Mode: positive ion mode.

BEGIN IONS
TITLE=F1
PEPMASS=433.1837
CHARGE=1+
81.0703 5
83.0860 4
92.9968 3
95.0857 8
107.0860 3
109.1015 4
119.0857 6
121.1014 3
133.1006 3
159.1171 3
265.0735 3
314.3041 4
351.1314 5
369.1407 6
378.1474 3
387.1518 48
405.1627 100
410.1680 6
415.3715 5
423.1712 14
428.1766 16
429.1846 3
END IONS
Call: Ion formula probably C21H30NaO8+. Another ion of the same compound would help confirm this. Much of the strong signal is not assigned to this ion. RT 9.9 min.

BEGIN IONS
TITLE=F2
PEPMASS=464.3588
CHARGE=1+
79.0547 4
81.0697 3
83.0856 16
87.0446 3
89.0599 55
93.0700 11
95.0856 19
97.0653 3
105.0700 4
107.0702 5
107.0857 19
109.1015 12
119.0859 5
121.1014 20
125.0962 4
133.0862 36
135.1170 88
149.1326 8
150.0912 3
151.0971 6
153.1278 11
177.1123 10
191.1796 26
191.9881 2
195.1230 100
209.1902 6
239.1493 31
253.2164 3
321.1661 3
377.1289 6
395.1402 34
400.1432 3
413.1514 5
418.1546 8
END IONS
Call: Ion formula probably C24H50NO7+. A better scan would help confirm this. RT 9.8 min.
Peaks:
  239.1493 C10H23O6+
  209.1902 C14H25O+
  195.1230 C8H19O5+
  191.1796 C14H23+
  153.1278 C10H17O+
  151.0971 C6H15O4+
  149.1326 C11H17+
  135.1170 C10H15+
  121.1014 C9H13+
  119.0859 C9H11+
  109.1015 C8H13+
  107.0857 C8H11+
  107.0702 C4H11O3+
  95.0856 C7H11+
  93.0700 C7H9+
  83.0856 C6H11+

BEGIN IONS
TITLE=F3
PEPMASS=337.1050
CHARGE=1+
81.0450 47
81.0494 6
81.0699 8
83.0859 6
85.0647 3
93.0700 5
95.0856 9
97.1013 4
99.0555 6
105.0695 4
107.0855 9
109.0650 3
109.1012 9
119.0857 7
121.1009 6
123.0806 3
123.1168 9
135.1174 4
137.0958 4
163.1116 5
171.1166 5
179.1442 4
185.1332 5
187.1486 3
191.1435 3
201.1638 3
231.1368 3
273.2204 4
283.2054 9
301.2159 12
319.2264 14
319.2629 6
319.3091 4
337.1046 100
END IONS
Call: Ion formula probably C18H18NaO5+. This spectrum alone may not be enough to confirm it. RT 10.0 min.

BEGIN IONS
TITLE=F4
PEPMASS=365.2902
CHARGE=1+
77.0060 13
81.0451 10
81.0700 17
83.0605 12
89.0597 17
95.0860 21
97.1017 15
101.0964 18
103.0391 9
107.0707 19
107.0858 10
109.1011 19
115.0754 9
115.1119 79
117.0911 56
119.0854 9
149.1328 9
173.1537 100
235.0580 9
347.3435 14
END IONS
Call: Likely formula C19H40O6 ([M+H]+, ion C19H41O6+). RT 9.7 min.
Peaks:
  173.1537 C10H21O2+ loss of C9H20O4
  149.1328 C11H17+
  119.0854 C9H11+
  117.0911 C6H13O2+
  115.1119 C7H15O+
  115.0754 C6H11O2+
  109.1011 C8H13+
  107.0858 C8H11+
  107.0707 C4H11O3+
  103.0391 C4H7O3+
  101.0964 C6H13O+
  97.1017 C7H13+
  95.0860 C7H11+
  89.0597 C4H9O2+
  81.0700 C6H9+

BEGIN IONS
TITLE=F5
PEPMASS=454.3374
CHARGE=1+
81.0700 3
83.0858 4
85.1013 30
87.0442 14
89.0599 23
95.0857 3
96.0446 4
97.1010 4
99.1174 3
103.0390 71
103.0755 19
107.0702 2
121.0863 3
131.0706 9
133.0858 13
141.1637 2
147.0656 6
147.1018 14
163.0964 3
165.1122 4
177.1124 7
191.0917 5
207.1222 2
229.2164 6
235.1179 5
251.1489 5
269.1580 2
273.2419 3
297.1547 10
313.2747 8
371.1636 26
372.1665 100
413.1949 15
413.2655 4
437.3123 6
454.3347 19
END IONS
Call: The ion is C22H48NO8+. RT 10.2 min.
Peaks:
  454.3347 C22H48NO8+ (precursor)
  437.3123 C22H45O8+ loss of NH3
  313.2747 C19H37O3+ loss of C3H11NO5
  297.1547 C12H25O8+ loss of C10H23N
  251.1489 C11H23O6+
  235.1179 C10H19O6+
  229.2164 C14H29O2+
  191.0917 C8H15O5+
  177.1124 C8H17O4+
  165.1122 C7H17O4+
  147.1018 C7H15O3+
  147.0656 C6H11O4+
  133.0858 C6H13O3+
  131.0706 C6H11O3+
  103.0755 C5H11O2+
  103.0390 C4H7O3+
  89.0599 C4H9O2+
  87.0442 C4H7O2+
  85.1013 C6H13+
  83.0858 C6H11+

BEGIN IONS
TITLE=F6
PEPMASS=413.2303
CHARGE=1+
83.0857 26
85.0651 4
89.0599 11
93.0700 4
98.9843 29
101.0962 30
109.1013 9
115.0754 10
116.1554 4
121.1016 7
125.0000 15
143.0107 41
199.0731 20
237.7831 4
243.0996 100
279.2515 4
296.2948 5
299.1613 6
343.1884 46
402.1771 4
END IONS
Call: Likely formula C18H37O8P ([M+H]+, ion C18H38O8P+). RT 9.4 min.
Chance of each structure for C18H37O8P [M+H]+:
  bis(2-butoxyethyl) 2-(4-oxobutoxy)ethyl phosphate, CCCCOCCOP(=O)(OCCOCCCC)OCCOCCCC=O 7%
  CCCCOCCOP(=O)(OCCOCCCC)OCCOCCC(C)=O (in silico) 7%
  something else 86%
Peaks:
  343.1884 C14H32O7P+ loss of C4H6O
  299.1613 C12H28O6P+ loss of C6H10O2
  243.0996 C8H20O6P+ loss of C10H18O2
  199.0731 C6H16O5P+
  143.0107 C2H8O5P+
  125.0000 C2H6O4P+
  121.1016 C9H13+
  115.0754 C6H11O2+
  109.1013 C8H13+
  101.0962 C6H13O+
  98.9843 H4O4P+
  89.0599 C4H9O2+
  85.0651 C5H9O+
  83.0857 C6H11+

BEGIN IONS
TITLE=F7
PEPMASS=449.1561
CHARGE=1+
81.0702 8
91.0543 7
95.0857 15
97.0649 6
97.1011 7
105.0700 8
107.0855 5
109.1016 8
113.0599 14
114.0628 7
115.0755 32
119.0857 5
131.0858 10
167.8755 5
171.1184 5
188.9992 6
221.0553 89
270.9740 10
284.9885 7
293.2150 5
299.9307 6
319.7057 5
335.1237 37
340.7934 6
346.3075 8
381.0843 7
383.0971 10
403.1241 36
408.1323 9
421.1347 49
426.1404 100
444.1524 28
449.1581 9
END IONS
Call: Small ions: 131.0858 C10H11+, 115.0755 C6H11O2+, 113.0599 C6H9O2+, 109.1016 C8H13+, 107.0855 C8H11+, 105.0700 C8H9+, 97.1011 C7H13+, 97.0649 C6H9O+, 95.0857 C7H11+, 91.0543 C7H7+, 81.0702 C6H9+. RT 9.9 min.

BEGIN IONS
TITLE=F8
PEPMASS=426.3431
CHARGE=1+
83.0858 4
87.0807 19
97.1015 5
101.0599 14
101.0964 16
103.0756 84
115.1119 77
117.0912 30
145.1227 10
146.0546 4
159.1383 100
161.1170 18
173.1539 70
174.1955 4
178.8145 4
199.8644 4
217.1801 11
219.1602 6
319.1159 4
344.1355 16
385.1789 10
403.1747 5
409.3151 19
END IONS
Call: Likely formula C21H44O7 ([M+NH4]+, ion C21H48NO7+). RT 9.5 min.
Peaks:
  219.1602 C11H23O4+
  217.1801 C12H25O3+
  173.1539 C10H21O2+
  161.1170 C8H17O3+
  159.1383 C9H19O2+
  145.1227 C8H17O2+
  117.0912 C6H13O2+
  115.1119 C7H15O+
  103.0756 C5H11O2+
  101.0964 C6H13O+
  101.0599 C5H9O2+
  97.1015 C7H13+
  87.0807 C5H11O+
  83.0858 C6H11+

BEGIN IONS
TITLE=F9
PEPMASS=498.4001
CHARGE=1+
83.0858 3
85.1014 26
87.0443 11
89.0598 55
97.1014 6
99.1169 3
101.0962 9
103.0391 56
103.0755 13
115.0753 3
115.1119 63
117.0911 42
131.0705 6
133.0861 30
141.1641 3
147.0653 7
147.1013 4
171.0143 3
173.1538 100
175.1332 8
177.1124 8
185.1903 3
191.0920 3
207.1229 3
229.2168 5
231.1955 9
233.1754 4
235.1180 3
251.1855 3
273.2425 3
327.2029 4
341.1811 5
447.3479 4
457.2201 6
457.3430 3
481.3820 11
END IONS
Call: Likely formula C25H52O8 ([M+NH4]+, ion C25H56NO8+). Class: Organooxygen compounds. RT 10.3 min.
Peaks:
  233.1754 C12H25O4+
  231.1955 C13H27O3+
  229.2168 C14H29O2+
  177.1124 C8H17O4+
  175.1332 C9H19O3+
  173.1538 C10H21O2+
  147.1013 C7H15O3+
  147.0653 C6H11O4+
  133.0861 C6H13O3+
  131.0705 C6H11O3+
  117.0911 C6H13O2+
  115.1119 C7H15O+
  103.0755 C5H11O2+
  103.0391 C4H7O3+
  101.0962 C6H13O+
  97.1014 C7H13+
  89.0598 C4H9O2+
  87.0443 C4H7O2+
  85.1014 C6H13+

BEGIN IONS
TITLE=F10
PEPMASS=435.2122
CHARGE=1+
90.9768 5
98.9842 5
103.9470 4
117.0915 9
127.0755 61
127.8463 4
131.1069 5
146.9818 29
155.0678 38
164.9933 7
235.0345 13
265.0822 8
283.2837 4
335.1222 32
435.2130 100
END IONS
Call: Ion formula probably C18H37NaO8P+. RT 9.4 min.
Chance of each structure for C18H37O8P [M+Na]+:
  bis(2-butoxyethyl) 2-(4-oxobutoxy)ethyl phosphate, CCCCOCCOP(=O)(OCCOCCCC)OCCOCCCC=O 42%
  something else 58%
Peaks:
  435.2130 C18H37NaO8P+ (precursor)
  265.0822 C8H19NaO6P+ loss of C10H18O2
  235.0345 C6H13NaO6P+
  164.9933 C2H7NaO5P+
  155.0678 C6H12NaO3+
  146.9818 C2H5NaO4P+
  131.1069 C7H15O2+
  127.0755 C7H11O2+
  117.0915 C6H13O2+

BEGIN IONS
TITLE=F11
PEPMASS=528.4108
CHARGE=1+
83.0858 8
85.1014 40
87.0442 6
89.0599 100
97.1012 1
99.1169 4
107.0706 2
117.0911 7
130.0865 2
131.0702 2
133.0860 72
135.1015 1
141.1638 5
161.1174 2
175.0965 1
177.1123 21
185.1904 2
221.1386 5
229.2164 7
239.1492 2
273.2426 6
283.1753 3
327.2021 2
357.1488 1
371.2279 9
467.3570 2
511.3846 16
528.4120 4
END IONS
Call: [M+NH4]+ of C26H54O9; a weak lead is CCCCCCCCCCOCCOCCOCCOCCOCCOCCOCCOCCO or something close to it. Class: Organooxygen compounds. RT 10.1 min.
Chance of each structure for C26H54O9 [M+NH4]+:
  CCCCCCCCCCOCCOCCOCCOCCOCCOCCOCCOCCO 69%
  something else 31%
Peaks:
  528.4120 C26H58NO9+ (precursor)
  511.3846 C26H55O9+ loss of NH3
  371.2279 C16H35O9+ loss of C10H23N
  273.2426 C16H33O3+
  229.2164 C14H29O2+
  221.1386 C10H21O5+
  177.1123 C8H17O4+
  141.1638 C10H21+
  133.0860 C6H13O3+
  117.0911 C6H13O2+
  99.1169 C7H15+
  89.0599 C4H9O2+
  87.0442 C4H7O2+
  85.1014 C6H13+
  83.0858 C6H11+

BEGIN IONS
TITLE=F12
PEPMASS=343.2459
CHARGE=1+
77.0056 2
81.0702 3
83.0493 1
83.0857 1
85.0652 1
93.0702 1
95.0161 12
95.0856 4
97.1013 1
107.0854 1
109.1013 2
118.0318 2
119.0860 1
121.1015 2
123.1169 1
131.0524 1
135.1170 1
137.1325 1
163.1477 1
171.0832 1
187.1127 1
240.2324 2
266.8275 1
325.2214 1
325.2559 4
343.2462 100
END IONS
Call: The ion is C17H36NaO5+. Another ion of the same compound would help confirm this. RT 10.0 min.

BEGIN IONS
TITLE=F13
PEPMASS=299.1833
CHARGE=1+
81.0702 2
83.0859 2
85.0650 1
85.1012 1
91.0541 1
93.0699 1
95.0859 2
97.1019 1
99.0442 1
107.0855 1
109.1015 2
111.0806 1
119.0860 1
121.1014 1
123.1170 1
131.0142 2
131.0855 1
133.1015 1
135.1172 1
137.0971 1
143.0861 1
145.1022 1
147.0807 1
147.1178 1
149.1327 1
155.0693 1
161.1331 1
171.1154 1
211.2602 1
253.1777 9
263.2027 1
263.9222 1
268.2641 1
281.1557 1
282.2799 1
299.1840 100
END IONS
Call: Ion formula probably C14H28NaO5+. A better scan would help confirm this. RT 9.8 min.
Peaks:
  299.1840 C14H28NaO5+ (precursor)
  253.1777 C13H26NaO3+ loss of CH2O2
  161.1331 C12H17+ loss of C2H11NaO5
  149.1327 C11H17+ loss of C3H11NaO5
  147.1178 C11H15+ loss of C3H13NaO5
  147.0807 C10H11O+ loss of C4H17NaO4
  145.1022 C11H13+ loss of C3H15NaO5
  143.0861 C11H11+ loss of C3H17NaO5
  137.0971 C9H13O+ loss of C5H15NaO4
  135.1172 C10H15+ loss of C4H13NaO5
  133.1015 C10H13+ loss of C4H15NaO5
  131.0855 C10H11+ loss of C4H17NaO5
  123.1170 C9H15+ loss of C5H13NaO5
  121.1014 C9H13+ loss of C5H15NaO5
  119.0860 C9H11+ loss of C5H17NaO5
  111.0806 C7H11O+ loss of C7H17NaO4
  109.1015 C8H13+ loss of C6H15NaO5
  107.0855 C8H11+ loss of C6H17NaO5
  99.0442 C5H7O2+
  97.1019 C7H13+
  95.0859 C7H11+
  93.0699 C7H9+
  91.0541 C7H7+
  85.1012 C6H13+
  85.0650 C5H9O+
  83.0859 C6H11+
  81.0702 C6H9+

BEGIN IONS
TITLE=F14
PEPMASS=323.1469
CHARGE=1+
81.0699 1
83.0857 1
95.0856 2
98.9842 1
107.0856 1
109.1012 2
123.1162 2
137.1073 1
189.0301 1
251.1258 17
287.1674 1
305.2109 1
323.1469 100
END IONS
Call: Ion formula probably C15H24NaO6+. RT 9.4 min.
Peaks:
  323.1469 C15H24NaO6+ (precursor)
  251.1258 C12H20NaO4+ loss of C3H4O2
  123.1162 C9H15+
  109.1012 C8H13+
  107.0856 C8H11+
  95.0856 C7H11+
  83.0857 C6H11+
  81.0699 C6H9+

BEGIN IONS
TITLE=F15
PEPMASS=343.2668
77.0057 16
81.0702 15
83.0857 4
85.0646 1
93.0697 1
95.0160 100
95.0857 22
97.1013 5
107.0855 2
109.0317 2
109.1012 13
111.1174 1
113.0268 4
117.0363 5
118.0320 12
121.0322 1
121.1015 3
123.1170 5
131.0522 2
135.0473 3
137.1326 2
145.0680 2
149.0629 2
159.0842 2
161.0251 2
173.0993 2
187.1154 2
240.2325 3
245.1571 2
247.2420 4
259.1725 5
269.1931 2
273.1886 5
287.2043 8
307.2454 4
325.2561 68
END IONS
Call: Likely formula C20H38O2S ([M+H]+, ion C20H39O2S+). RT 9.7 min.
Chance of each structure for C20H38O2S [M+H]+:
  CCCCCC=CCC=CCCCCCCCCS(=O)CCO (in silico) 18%
  something else 82%
Peaks:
  325.2561 C20H37OS+ loss of H2O
  307.2454 C20H35S+ loss of 2 H2O
  287.2043 C16H31O2S+ loss of C4H8
  273.1886 C15H29O2S+ loss of C5H10
  259.1725 C14H27O2S+ loss of C6H12
  247.2420 C18H31+ loss of C2H8O2S
  123.1170 C9H15+
  117.0363 C5H9OS+
  109.1012 C8H13+
  97.1013 C7H13+
  95.0857 C7H11+
  95.0160 C2H7O2S+
  83.0857 C6H11+
  81.0702 C6H9+
  77.0057 C2H5OS+

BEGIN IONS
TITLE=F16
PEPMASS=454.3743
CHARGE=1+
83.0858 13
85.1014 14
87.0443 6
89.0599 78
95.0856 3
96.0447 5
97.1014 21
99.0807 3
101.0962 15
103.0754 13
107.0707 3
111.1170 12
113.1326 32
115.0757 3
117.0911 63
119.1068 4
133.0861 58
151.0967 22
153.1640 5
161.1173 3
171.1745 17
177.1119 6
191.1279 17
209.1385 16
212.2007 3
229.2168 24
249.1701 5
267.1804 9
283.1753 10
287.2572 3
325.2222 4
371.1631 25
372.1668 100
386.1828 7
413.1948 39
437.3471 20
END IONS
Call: Likely formula C23H48O7 ([M+NH4]+, ion C23H52NO7+). RT 10.5 min.
Chance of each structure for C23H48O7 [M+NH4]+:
  CCCCCCCCOCC(C)OCC(C)OCC(C)OCCOCCOCCO (in silico) 10%
  something else 90%
Peaks:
  437.3471 C23H49O7+ loss of NH3
  283.1753 C12H27O7+ loss of C11H25N
  267.1804 C12H27O6+ loss of C11H25NO
  249.1701 C12H25O5+
  229.2168 C14H29O2+
  209.1385 C9H21O5+
  191.1279 C9H19O4+
  177.1119 C8H17O4+
  171.1745 C11H23O+
  153.1640 C11H21+
  151.0967 C6H15O4+
  133.0861 C6H13O3+
  119.1068 C6H15O2+
  117.0911 C6H13O2+
  113.1326 C8H17+
  111.1170 C8H15+
  103.0754 C5H11O2+
  101.0962 C6H13O+
  97.1014 C7H13+
  89.0599 C4H9O2+
  87.0443 C4H7O2+
  85.1014 C6H13+
  83.0858 C6H11+

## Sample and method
Source given for the study: environmental samples
MS platform: Q Exactive
Material: aerosol filter extract
Study: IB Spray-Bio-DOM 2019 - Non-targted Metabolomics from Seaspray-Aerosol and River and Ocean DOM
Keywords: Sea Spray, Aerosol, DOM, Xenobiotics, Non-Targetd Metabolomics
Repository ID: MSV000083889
